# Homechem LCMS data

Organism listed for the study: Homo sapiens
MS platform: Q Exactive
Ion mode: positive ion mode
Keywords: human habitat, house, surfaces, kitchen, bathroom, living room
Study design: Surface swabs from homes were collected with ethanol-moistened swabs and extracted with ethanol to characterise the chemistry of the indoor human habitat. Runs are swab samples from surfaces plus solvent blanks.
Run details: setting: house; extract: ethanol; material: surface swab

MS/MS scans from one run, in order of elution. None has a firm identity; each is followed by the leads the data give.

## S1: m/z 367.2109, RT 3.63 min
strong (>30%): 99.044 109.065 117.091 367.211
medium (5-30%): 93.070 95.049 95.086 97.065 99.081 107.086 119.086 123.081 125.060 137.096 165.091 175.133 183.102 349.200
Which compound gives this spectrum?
Tentative composition C20H31O6+. A better scan would help confirm this.
Peak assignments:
367.211 = C20H31O6+ (precursor)
349.200 = C20H29O5+ (loss of H2O)
183.102 = C10H15O3+ (loss of C10H16O3)
175.133 = C9H19O3+ (loss of C11H12O3)
165.091 = C10H13O2+
137.096 = C9H13O+
125.060 = C7H9O2+
123.081 = C8H11O+
119.086 = C9H11+
117.091 = C6H13O2+
109.065 = C7H9O+
107.086 = C8H11+
99.081 = C6H11O+
99.044 = C5H7O2+
97.065 = C6H9O+
95.086 = C7H11+
95.049 = C6H7O+
93.070 = C7H9+

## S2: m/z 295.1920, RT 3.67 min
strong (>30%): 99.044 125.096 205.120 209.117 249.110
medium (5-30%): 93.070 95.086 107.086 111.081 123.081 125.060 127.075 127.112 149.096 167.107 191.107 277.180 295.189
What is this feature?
Composition C17H27O4+; not identified further.
Peak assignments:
295.189 = C17H27O4+ (precursor)
277.180 = C17H25O3+ (loss of H2O)
209.117 = C12H17O3+ (loss of C5H10O)
191.107 = C12H15O2+ (loss of C5H12O2)
167.107 = C10H15O2+ (loss of C7H12O2)
149.096 = C10H13O+ (loss of C7H14O3)
127.112 = C8H15O+ (loss of C9H12O3)
127.075 = C7H11O2+ (loss of C10H16O2)
125.060 = C7H9O2+ (loss of C10H18O2)
123.081 = C8H11O+ (loss of C9H16O3)
111.081 = C7H11O+ (loss of C10H16O3)
107.086 = C8H11+ (loss of C9H16O4)
99.044 = C5H7O2+ (loss of C12H20O2)
95.086 = C7H11+
93.070 = C7H9+

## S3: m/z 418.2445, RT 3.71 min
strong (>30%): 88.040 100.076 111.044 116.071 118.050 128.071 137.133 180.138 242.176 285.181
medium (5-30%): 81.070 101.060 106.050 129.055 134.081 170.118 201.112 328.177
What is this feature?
Tentative composition C20H36NO8+. Another ion of the same compound would help confirm this.
Peak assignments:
328.177 = C16H26NO6+ (loss of C4H10O2)
242.176 = C13H24NO3+ (loss of C7H12O5)
201.112 = C10H17O4+
180.138 = C11H18NO+
170.118 = C9H16NO2+
137.133 = C10H17+
134.081 = C5H12NO3+
129.055 = C6H9O3+
128.071 = C6H10NO2+
118.050 = C4H8NO3+
116.071 = C5H10NO2+
111.044 = C6H7O2+
106.050 = C3H8NO3+
101.060 = C5H9O2+
100.076 = C5H10NO+
88.040 = C3H6NO2+
81.070 = C6H9+

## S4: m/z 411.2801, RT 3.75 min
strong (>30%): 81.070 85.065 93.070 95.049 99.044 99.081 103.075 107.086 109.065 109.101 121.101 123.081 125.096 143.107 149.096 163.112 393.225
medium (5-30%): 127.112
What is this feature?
Small ions: 163.112 C11H15O+, 149.096 C10H13O+, 143.107 C8H15O2+, 127.112 C8H15O+, 123.081 C8H11O+, 121.101 C9H13+, 109.101 C8H13+, 109.065 C7H9O+, 107.086 C8H11+, 103.075 C5H11O2+, 99.081 C6H11O+, 99.044 C5H7O2+, 95.049 C6H7O+, 93.070 C7H9+, 85.065 C5H9O+, 81.070 C6H9+.

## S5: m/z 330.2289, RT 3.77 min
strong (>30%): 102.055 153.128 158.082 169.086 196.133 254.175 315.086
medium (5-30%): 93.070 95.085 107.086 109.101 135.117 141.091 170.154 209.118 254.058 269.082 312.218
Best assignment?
Likely formula C17H31NO5 ([M+H]+, ion C17H32NO5+).
Peak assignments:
312.218 = C17H30NO4+ (loss of H2O)
254.175 = C14H24NO3+ (loss of C3H8O2)
196.133 = C11H18NO2+ (loss of C6H14O3)
170.154 = C10H20NO+ (loss of C7H12O4)
169.086 = C9H13O3+ (loss of C8H19NO2)
158.082 = C7H12NO3+ (loss of C10H20O2)
153.128 = C10H17O+ (loss of C7H15NO4)
141.091 = C8H13O2+ (loss of C9H19NO3)
135.117 = C10H15+ (loss of C7H17NO5)
109.101 = C8H13+
107.086 = C8H11+
102.055 = C4H8NO2+
95.085 = C7H11+
93.070 = C7H9+

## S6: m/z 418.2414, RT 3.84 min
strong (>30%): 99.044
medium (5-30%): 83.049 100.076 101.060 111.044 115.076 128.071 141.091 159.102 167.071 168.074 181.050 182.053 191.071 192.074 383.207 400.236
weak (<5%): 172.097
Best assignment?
Small ions: 159.102 C8H15O3+, 141.091 C8H13O2+, 128.071 C6H10NO2+, 115.076 C6H11O2+, 111.044 C6H7O2+, 101.060 C5H9O2+, 100.076 C5H10NO+, 99.044 C5H7O2+, 83.049 C5H7O+.

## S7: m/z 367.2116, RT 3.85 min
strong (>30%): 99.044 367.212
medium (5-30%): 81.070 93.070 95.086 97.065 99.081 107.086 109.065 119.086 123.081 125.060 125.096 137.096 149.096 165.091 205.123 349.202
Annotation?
Tentative composition C18H32NaO6+.
Peak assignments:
367.212 = C18H32NaO6+ (precursor)
165.091 = C10H13O2+
149.096 = C10H13O+
137.096 = C9H13O+
125.060 = C7H9O2+
123.081 = C8H11O+
119.086 = C9H11+
109.065 = C7H9O+
107.086 = C8H11+
99.081 = C6H11O+
99.044 = C5H7O2+
97.065 = C6H9O+
95.086 = C7H11+
93.070 = C7H9+
81.070 = C6H9+

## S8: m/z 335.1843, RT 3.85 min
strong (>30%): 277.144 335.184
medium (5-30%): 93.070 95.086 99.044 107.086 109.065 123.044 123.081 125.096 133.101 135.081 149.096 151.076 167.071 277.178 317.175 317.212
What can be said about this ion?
Likely formula C17H28O5 ([M+Na]+, ion C17H28NaO5+). A better scan would help confirm this.
Peak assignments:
335.184 = C17H28NaO5+ (precursor)
277.178 = C15H26NaO3+ (loss of C2H2O2)
167.071 = C9H11O3+ (loss of C8H17NaO2)
151.076 = C9H11O2+ (loss of C8H17NaO3)
149.096 = C10H13O+ (loss of C7H15NaO4)
135.081 = C9H11O+
133.101 = C10H13+
123.081 = C8H11O+
123.044 = C7H7O2+
109.065 = C7H9O+
107.086 = C8H11+
99.044 = C5H7O2+
95.086 = C7H11+
93.070 = C7H9+

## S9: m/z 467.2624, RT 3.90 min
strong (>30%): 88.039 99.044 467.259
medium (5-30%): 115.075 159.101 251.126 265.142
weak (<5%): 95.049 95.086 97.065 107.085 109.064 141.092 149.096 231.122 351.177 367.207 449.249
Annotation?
Small ions: 115.075 C6H11O2+, 99.044 C5H7O2+, 88.039 C3H6NO2+.

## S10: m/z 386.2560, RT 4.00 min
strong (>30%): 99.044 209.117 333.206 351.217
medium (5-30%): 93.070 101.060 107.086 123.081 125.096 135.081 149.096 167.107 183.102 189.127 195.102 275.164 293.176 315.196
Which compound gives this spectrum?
Tentative composition C20H36NO6+.
Peak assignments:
351.217 = C20H31O5+ (loss of H2O + NH3)
333.206 = C20H29O4+ (loss of 2 H2O + NH3)
315.196 = C20H27O3+ (loss of H9NO3)
293.176 = C17H25O4+ (loss of C3H11NO2)
275.164 = C17H23O3+ (loss of C3H13NO3)
209.117 = C12H17O3+ (loss of C8H19NO3)
195.102 = C11H15O3+ (loss of C9H21NO3)
189.127 = C13H17O+ (loss of C7H19NO5)
183.102 = C10H15O3+
167.107 = C10H15O2+
149.096 = C10H13O+
135.081 = C9H11O+
123.081 = C8H11O+
107.086 = C8H11+
101.060 = C5H9O2+
99.044 = C5H7O2+
93.070 = C7H9+

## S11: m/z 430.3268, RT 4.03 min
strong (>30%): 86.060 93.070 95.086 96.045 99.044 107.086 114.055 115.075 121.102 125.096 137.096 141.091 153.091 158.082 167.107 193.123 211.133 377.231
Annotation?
Small ions: 158.082 C7H12NO3+, 141.091 C8H13O2+, 137.096 C9H13O+, 121.102 C9H13+, 115.075 C6H11O2+, 114.055 C5H8NO2+, 107.086 C8H11+, 99.044 C5H7O2+, 96.045 C5H6NO+, 95.086 C7H11+, 93.070 C7H9+, 86.060 C4H8NO+.

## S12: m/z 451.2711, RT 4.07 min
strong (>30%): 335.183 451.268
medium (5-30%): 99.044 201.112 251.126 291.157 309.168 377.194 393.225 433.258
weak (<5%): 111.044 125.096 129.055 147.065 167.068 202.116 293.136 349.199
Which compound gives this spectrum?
Small ions: 129.055 C6H9O3+, 111.044 C6H7O2+, 99.044 C5H7O2+.

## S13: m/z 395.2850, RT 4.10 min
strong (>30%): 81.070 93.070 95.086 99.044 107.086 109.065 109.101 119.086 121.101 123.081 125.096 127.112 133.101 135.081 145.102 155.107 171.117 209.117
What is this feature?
Small ions: 171.117 C13H15+, 155.107 C9H15O2+, 145.102 C11H13+, 135.081 C9H11O+, 133.101 C10H13+, 127.112 C8H15O+, 123.081 C8H11O+, 121.101 C9H13+, 119.086 C9H11+, 109.101 C8H13+, 109.065 C7H9O+, 107.086 C8H11+, 99.044 C5H7O2+, 95.086 C7H11+, 93.070 C7H9+, 81.070 C6H9+.

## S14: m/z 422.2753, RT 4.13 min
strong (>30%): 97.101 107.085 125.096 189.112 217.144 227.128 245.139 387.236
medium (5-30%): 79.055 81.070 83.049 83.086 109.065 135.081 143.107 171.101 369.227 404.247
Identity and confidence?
Tentative composition C20H40NO8+.
Peak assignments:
369.227 = C20H33O6+ (loss of 2 H2O + NH3)
245.139 = C12H21O5+ (loss of C8H19NO3)
227.128 = C12H19O4+ (loss of C8H21NO4)
217.144 = C11H21O4+
189.112 = C9H17O4+
171.101 = C9H15O3+
143.107 = C8H15O2+
135.081 = C9H11O+
109.065 = C7H9O+
107.085 = C8H11+
97.101 = C7H13+
83.086 = C6H11+
83.049 = C5H7O+
81.070 = C6H9+
79.055 = C6H7+

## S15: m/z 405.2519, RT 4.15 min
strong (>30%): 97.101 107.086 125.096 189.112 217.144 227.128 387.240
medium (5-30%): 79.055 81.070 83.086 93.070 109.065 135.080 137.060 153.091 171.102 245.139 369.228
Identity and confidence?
Tentative formulas, best first: C24H34N2NaO2+ 0.15. Losses from the precursor: H2O to 387.240. Small ions: 171.102 C9H15O3+, 135.080 C9H11O+, 109.065 C7H9O+, 107.086 C8H11+, 97.101 C7H13+, 93.070 C7H9+, 83.086 C6H11+, 81.070 C6H9+, 79.055 C6H7+.
